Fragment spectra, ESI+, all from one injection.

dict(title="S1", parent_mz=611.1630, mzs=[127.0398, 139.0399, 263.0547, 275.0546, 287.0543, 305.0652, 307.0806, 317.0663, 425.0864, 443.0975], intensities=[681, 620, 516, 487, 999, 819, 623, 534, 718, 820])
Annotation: Ion formula probably C27H31O16+. This scan alone may not settle the call. Estimated probability 0.88. RT 1.6 min.
Annotated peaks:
- 127.0398 C6H7O3+
- 139.0399 C7H7O3+
- 263.0547 C13H11O6+
- 275.0546 C14H11O6+
- 287.0543 C15H11O6+
- 305.0652 C15H13O7+
- 307.0806 C15H15O7+
- 317.0663 C16H13O7+
- 443.0975 C22H19O10+

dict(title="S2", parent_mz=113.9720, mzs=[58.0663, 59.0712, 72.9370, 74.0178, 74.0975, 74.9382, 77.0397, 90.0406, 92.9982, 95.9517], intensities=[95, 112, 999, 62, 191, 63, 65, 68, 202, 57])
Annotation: Reads as inorganic or metal-containing ion. This scan alone may not settle the call. Estimated probability 0.78. RT 1.7 min.

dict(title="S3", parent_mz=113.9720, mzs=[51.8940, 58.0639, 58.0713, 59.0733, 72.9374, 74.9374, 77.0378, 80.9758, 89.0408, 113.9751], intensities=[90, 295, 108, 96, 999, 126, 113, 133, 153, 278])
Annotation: Reads as inorganic or metal-containing ion. Estimated probability 0.80. RT 1.7 min.

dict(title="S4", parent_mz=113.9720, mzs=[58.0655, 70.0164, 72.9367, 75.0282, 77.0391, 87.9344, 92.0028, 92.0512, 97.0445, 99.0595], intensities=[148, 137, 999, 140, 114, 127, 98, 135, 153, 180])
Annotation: Reads as inorganic or metal-containing ion. This scan alone may not settle the call. Estimated probability 0.78. RT 1.8 min.

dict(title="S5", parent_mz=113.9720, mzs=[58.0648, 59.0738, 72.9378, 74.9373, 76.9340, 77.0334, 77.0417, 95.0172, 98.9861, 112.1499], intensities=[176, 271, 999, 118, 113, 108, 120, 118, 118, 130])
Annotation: Reads as inorganic or metal-containing ion. This scan alone may not settle the call. Estimated probability 0.78. RT 1.8 min.

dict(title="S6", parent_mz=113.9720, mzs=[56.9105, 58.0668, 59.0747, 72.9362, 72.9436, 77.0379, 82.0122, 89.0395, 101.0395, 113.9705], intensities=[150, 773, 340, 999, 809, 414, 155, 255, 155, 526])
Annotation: Reads as inorganic or metal-containing ion. This scan alone may not settle the call. Estimated probability 0.78. RT 1.8 min.

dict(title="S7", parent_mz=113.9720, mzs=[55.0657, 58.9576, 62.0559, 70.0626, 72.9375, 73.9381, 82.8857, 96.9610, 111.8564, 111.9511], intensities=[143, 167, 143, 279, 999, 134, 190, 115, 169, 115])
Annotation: Reads as inorganic or metal-containing ion. Estimated probability 0.65. RT 1.8 min.

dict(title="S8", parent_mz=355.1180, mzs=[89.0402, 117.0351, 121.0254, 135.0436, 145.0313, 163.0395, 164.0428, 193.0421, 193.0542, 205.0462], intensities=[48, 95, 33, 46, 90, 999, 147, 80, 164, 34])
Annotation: Ion formula probably C20H19O6+. This scan alone may not settle the call. Estimated probability 0.82. RT 2.0 min.
Annotated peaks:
- 135.0436 C8H7O2+
- 163.0395 C9H7O3+

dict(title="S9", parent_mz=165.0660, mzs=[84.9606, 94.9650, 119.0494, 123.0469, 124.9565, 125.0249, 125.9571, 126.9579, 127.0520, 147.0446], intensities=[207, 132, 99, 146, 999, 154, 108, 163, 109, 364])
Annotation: Reads as inorganic or metal-containing ion. This scan alone may not settle the call. Estimated probability 0.78. RT 2.9 min.

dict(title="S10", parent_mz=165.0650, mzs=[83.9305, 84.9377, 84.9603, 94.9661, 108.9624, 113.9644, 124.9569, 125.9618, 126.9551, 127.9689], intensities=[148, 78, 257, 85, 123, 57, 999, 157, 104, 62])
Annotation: Reads as inorganic or metal-containing ion. This scan alone may not settle the call. Estimated probability 0.74. RT 3.0 min.

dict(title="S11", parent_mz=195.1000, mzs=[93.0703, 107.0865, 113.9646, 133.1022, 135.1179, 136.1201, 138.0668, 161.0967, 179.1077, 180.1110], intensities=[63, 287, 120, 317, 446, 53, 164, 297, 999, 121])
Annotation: Ion formula probably C11H15O3+. This scan alone may not settle the call. RT 3.3 min.

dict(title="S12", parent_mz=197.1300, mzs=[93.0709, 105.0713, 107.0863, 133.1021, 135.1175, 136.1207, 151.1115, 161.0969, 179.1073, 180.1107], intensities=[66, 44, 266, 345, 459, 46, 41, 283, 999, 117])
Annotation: Ion formula probably C10H17N2O2+. RT 3.3 min.

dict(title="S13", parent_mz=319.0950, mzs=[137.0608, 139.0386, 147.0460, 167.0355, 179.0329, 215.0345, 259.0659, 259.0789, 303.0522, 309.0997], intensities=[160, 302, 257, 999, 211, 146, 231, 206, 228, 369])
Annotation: Ion formula probably C20H15O4+. This scan alone may not settle the call. Estimated probability 0.80. RT 3.6 min.
Annotated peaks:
- 137.0608 C8H9O2+
- 139.0386 C7H7O3+
- 167.0355 C8H7O4+
- 179.0329 C9H7O4+
- 215.0345 C12H7O4+

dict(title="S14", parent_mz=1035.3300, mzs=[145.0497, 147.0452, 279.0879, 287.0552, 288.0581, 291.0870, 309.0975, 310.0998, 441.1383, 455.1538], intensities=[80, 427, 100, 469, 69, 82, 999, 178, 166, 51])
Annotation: Ion formula probably C48H59O25+. Estimated probability 0.65. RT 3.6 min.
Annotated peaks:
- 145.0497 C6H9O4+
- 147.0452 C9H7O2+
- 279.0879 C14H15O6+
- 287.0552 C15H11O6+
- 291.0870 C15H15O6+
- 309.0975 C15H17O7+
- 441.1383 C20H25O11+
- 455.1538 C21H27O11+

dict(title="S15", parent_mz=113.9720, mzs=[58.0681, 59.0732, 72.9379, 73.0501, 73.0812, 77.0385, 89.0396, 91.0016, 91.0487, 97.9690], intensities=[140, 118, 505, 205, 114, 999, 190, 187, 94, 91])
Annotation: Reads as inorganic or metal-containing ion. This scan alone may not settle the call. Estimated probability 0.77. RT 4.0 min.

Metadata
Organism or sample type: Camellia sinensis
Material: green tea
Project: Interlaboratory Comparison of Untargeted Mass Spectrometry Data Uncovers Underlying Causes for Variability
Keywords: natural products, green tea, comparison
